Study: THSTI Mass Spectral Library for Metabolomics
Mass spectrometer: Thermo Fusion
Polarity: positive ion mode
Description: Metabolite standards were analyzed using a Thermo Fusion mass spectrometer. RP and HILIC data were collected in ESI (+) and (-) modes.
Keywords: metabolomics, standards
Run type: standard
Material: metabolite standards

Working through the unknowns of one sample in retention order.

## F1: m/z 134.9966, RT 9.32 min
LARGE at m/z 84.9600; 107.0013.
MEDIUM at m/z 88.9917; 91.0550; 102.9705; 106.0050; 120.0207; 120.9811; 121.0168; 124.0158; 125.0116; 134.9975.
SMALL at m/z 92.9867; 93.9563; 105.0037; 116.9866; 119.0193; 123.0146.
Reads as calcium adduct ion (CaC2H7O4+). Estimated probability 0.91.

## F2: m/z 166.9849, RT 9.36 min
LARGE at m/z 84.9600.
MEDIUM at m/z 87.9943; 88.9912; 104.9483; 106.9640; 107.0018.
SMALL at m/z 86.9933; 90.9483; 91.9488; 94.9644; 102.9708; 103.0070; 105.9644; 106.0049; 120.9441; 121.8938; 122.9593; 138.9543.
Reads as inorganic or metal-containing ion. Estimated probability 0.80.

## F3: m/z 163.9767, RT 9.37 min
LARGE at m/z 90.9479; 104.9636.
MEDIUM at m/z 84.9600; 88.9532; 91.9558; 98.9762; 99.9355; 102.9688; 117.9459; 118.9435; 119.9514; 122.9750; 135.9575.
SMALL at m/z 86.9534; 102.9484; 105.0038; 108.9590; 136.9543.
Reads as inorganic or metal-containing ion. Estimated probability 0.80.

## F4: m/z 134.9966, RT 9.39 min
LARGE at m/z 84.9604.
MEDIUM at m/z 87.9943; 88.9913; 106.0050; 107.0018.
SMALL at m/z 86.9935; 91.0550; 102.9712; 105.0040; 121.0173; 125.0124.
Reads as calcium adduct ion (CaC2H7O4+). Estimated probability 0.92.

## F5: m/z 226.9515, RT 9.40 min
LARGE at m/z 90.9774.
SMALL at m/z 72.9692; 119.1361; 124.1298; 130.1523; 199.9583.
Reads as inorganic or metal-containing ion. Estimated probability 0.65.

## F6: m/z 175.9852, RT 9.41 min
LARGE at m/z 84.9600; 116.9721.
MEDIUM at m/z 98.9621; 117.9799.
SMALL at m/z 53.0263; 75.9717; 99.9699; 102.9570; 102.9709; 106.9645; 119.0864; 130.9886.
Reads as inorganic or metal-containing ion. Estimated probability 0.80.

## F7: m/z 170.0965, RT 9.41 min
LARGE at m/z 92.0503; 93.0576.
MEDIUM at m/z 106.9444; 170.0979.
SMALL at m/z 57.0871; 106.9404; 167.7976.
Composition C12H12N+; not identified further. A better scan would help confirm this. Estimated probability 0.98.
Peaks:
  170.0979 C12H12N+ precursor
  93.0576 C6H7N+•
  92.0503 C6H6N+ (loss of C6H6)

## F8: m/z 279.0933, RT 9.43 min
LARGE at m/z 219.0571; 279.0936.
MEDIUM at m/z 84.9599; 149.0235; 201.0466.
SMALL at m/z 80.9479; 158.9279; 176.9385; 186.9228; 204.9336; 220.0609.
Composition C18H16OP+; not identified further. Some main peaks are unassigned, so the spectrum may be mixed.

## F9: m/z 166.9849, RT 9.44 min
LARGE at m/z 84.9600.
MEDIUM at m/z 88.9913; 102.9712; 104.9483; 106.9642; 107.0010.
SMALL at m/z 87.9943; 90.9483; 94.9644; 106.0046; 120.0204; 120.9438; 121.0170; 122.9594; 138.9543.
Reads as inorganic or metal-containing ion. Estimated probability 0.80.

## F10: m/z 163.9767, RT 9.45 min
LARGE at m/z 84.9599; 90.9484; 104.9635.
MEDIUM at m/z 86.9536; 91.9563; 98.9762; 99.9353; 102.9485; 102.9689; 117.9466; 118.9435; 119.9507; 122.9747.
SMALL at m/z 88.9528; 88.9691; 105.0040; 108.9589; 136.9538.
Reads as inorganic or metal-containing ion. Estimated probability 0.80.

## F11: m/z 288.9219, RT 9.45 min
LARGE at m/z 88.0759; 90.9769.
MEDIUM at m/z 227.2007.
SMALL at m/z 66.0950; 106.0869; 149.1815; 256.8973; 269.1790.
Reads as inorganic or metal-containing ion. Estimated probability 0.80.

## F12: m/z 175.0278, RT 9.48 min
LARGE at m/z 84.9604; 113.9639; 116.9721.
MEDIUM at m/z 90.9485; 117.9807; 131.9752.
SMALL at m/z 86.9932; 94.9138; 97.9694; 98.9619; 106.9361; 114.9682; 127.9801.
Reads as inorganic or metal-containing ion. Estimated probability 0.80.

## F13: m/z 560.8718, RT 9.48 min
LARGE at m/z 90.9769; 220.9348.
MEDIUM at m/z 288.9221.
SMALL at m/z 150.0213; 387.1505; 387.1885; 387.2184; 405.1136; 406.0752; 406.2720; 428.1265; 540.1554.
Reads as inorganic or metal-containing ion. Estimated probability 0.80.

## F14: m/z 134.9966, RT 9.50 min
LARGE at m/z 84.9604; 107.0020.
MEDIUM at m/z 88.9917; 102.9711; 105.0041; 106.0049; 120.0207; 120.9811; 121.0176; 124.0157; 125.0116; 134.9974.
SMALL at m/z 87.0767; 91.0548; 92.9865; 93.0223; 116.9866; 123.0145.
Reads as calcium adduct ion (CaC2H7O4+). Estimated probability 0.91.

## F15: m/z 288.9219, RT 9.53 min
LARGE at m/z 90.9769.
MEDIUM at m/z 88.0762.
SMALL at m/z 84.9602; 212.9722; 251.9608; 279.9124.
Reads as inorganic or metal-containing ion. Estimated probability 0.65.

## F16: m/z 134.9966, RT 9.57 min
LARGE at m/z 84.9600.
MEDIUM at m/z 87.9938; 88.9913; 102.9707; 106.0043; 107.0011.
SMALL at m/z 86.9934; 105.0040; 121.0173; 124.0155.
Reads as calcium adduct ion (CaC2H7O4+). Estimated probability 0.92.

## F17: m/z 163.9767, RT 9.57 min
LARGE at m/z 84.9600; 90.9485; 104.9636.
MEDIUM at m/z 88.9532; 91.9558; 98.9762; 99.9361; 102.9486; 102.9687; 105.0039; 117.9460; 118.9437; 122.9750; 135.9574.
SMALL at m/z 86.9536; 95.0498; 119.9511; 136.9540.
Reads as inorganic or metal-containing ion. Estimated probability 0.80.

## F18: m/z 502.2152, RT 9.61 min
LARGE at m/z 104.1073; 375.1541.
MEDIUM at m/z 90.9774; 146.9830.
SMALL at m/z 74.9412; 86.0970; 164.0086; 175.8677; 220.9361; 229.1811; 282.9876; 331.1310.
Low-mass fragments fit 104.1073 C5H14NO+, 86.0970 C5H12N+. Possible markers: 104.1073 (choline). No confident formula. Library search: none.

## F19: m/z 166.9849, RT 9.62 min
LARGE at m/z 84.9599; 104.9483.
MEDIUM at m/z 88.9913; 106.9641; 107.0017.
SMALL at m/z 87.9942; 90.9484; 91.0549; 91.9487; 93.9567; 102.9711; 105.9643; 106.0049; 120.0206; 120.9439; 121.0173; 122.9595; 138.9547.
Reads as inorganic or metal-containing ion. Estimated probability 0.80.

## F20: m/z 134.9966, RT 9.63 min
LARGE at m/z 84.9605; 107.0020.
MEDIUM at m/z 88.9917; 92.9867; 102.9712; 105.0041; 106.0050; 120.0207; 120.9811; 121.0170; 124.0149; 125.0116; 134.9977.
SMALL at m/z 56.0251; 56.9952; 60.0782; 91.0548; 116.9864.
Reads as calcium adduct ion (CaC2H7O4+). Estimated probability 0.91.

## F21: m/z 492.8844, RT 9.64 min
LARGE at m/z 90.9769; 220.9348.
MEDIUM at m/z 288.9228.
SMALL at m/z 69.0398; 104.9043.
Reads as inorganic or metal-containing ion. Estimated probability 0.80.

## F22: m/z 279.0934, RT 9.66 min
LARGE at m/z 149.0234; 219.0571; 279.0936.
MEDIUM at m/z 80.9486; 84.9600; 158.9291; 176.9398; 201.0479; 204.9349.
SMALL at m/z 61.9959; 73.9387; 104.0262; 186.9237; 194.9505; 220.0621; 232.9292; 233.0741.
Composition C18H16OP+; not identified further. Some main peaks are unassigned, so the spectrum may be mixed.

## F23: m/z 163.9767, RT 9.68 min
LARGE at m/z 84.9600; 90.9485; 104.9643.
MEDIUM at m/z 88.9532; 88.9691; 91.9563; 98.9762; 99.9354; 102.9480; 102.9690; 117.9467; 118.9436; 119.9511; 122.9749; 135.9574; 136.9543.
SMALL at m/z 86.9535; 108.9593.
Reads as inorganic or metal-containing ion. Estimated probability 0.80.

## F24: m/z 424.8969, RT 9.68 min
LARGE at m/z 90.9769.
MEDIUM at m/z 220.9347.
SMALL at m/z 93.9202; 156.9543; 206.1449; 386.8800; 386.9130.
Reads as inorganic or metal-containing ion. Estimated probability 0.65.

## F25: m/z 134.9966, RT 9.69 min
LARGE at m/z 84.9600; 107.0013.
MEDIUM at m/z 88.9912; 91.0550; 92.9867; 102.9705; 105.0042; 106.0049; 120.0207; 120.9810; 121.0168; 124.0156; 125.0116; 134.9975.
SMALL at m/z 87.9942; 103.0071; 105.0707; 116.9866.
Reads as calcium adduct ion (CaC2H7O4+). Estimated probability 0.91.
